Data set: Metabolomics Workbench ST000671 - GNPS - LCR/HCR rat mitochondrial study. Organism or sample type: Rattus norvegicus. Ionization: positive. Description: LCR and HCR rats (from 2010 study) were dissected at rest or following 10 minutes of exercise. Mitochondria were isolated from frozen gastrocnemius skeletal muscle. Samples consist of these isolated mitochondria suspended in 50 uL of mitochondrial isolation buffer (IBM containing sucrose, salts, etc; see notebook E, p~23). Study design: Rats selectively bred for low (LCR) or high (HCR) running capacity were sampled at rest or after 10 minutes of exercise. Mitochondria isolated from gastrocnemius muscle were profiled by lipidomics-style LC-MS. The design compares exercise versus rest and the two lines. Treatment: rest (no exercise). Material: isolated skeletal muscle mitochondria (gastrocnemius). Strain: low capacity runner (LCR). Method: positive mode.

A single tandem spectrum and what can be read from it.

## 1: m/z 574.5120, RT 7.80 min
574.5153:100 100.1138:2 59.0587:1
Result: Ion formula C35H69NNaO3+; adduct and structure open. This ion alone may not settle the call.
